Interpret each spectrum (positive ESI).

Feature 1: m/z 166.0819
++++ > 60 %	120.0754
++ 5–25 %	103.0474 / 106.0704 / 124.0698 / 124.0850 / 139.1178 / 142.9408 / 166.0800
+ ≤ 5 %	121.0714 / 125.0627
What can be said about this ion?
Neutral losses: CH2O2 to 120.0754. Formula candidates: C4H12N3O4+, score 0.27. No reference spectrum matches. tR 705 s.

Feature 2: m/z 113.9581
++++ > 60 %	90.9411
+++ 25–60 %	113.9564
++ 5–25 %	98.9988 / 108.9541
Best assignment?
Reads as inorganic or metal-containing ion. This scan alone may not settle the call. Estimated probability 0.59. tR 669 s.

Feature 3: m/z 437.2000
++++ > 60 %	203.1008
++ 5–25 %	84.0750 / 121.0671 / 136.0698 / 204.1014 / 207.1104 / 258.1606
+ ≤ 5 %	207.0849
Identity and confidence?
C20H29N4O7+; most likely C20H28N4O7 as [M+H]+. No structure assigned. Estimated probability 0.86. tR 706 s.
Peak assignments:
m/z 207.0849 C8H15O6+
m/z 203.1008 C8H15N2O4+
Chance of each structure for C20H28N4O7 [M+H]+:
CC(N)C(=O)NC(Cc1ccc(O)cc1)C(=O)N1CCCC1C(=O)NC(CO)C(=O)O (in silico) 21%
none of these 79%

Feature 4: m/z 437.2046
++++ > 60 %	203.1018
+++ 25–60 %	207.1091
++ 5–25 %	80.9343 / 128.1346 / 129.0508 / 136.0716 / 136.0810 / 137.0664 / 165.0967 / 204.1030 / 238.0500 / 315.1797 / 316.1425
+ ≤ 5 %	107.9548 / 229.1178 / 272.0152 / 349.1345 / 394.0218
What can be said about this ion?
C20H29N4O7+; most likely C20H28N4O7 as [M+H]+. No structure assigned. Estimated probability 0.87. tR 704 s.
Peak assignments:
m/z 238.0500 C14H8NO3+
m/z 229.1178 C10H17N2O4+
m/z 207.1091 C6H15N4O4+
m/z 203.1018 C8H15N2O4+
m/z 165.0967 C4H13N4O3+
m/z 136.0716 C3H10N3O3+
Chance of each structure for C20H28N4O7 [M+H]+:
CC(N)C(=O)NC(Cc1ccc(O)cc1)C(=O)N1CCCC1C(=O)NC(CO)C(=O)O (in silico) 21%
none of these 79%

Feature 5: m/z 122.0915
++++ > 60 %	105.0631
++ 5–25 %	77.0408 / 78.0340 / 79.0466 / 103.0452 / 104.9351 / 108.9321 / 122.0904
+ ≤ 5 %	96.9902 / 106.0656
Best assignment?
Best ion formula, uncertain: C3H12N3O2+. This scan alone may not settle the call. tR 726 s.

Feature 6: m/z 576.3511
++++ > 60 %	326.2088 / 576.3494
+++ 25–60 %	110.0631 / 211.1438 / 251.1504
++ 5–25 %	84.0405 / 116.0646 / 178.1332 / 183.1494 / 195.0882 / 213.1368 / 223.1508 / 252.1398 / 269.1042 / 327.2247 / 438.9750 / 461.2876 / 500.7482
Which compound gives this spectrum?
Best ion formula, uncertain: C28H46N7O6+. Estimated probability 0.78. tR 670 s.
Peak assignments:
m/z 576.3494 C28H46N7O6+ (precursor)
m/z 251.1504 C12H19N4O2+
m/z 223.1508 C6H19N6O3+
m/z 213.1368 C14H17N2+
m/z 211.1438 C11H19N2O2+
m/z 183.1494 C10H19N2O+
m/z 178.1332 C10H16N3+
Chance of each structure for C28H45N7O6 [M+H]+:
CC(C)CC(NC(=O)C1CCCN1C(=O)C(CC(C)C)NC(=O)C(N)Cc1cnc[nH]1)C(=O)N1CCCC1C(=O)O 16%
CC(C)CC(N)C(=O)NC(Cc1cnc[nH]1)C(=O)N1CCCC1C(=O)NC(CC(C)C)C(=O)N1CCCC1C(=O)O (in silico) 11%
CCC(C)C(NC(=O)C1CCCN1C(=O)C(NC(=O)C(N)Cc1cnc[nH]1)C(C)CC)C(=O)N1CCCC1C(=O)O (in silico) 4%
none of these 69%

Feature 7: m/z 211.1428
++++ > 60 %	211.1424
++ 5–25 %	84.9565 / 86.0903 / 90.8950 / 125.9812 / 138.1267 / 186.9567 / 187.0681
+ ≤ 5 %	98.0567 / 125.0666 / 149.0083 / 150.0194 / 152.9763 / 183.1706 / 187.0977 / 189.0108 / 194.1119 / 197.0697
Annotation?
Best ion formula, uncertain: C11H19N2O2+. This scan alone may not settle the call. tR 758 s.

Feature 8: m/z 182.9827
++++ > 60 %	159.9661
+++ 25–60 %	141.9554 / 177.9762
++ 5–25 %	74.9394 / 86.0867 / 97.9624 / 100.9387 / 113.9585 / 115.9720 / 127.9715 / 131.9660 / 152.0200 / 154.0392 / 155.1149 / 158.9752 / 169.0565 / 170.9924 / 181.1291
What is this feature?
Reads as inorganic or metal-containing ion. This scan alone may not settle the call. Estimated probability 0.77. tR 667 s.

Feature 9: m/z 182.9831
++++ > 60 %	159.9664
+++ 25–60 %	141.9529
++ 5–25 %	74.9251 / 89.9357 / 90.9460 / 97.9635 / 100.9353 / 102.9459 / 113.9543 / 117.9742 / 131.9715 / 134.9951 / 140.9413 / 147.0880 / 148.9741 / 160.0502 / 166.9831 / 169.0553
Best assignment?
Reads as inorganic or metal-containing ion. This scan alone may not settle the call. Estimated probability 0.78. tR 747 s.

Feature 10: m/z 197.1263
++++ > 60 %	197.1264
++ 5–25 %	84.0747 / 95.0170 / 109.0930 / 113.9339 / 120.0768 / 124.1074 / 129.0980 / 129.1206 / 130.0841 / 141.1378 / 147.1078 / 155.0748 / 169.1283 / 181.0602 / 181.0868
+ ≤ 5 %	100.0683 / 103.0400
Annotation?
Best ion formula, uncertain: C8H18N2NaO2+. This scan alone may not settle the call. tR 710 s.

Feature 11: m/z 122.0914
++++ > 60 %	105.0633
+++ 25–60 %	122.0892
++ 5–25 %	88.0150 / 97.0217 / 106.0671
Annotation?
Best ion formula, uncertain: C3H12N3O2+. This scan alone may not settle the call. tR 747 s.

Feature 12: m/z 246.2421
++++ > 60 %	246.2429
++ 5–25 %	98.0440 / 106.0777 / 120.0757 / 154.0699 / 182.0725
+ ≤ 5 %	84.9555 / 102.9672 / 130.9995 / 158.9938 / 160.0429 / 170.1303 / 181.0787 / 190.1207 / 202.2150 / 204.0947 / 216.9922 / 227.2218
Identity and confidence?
The ion is C14H32NO2+. This scan alone may not settle the call. tR 683 s.

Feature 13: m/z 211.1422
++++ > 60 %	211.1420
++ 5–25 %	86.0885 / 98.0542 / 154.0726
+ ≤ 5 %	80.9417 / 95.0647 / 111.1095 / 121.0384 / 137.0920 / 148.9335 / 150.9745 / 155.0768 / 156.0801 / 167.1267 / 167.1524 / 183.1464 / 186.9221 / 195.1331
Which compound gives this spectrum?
The ion is C11H19N2O2+. This scan alone may not settle the call. tR 697 s.

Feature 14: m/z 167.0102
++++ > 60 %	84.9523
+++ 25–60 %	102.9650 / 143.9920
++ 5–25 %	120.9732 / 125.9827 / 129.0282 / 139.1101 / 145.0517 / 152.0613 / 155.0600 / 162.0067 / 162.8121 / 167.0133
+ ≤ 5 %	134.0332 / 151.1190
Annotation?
Reads as inorganic or metal-containing ion. Estimated probability 0.80. tR 739 s.

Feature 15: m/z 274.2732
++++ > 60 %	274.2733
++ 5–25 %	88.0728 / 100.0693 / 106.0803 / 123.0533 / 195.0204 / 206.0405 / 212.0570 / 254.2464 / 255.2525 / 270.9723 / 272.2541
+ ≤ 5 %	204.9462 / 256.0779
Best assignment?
The ion is C16H36NO2+. This scan alone may not settle the call. tR 689 s.

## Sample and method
Source given for the study: Homo sapiens
Acquired on: maXis
Material: culture supernatant
Strain: Staphylococcus epidermidis NIHLM067
Medium: tryptic soy broth
Extract: SPE, 100% methanol elution
Setting: aerobic
Method: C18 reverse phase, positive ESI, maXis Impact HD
Title: HMP cultures full set
Keywords: bacteria, cultures, gut
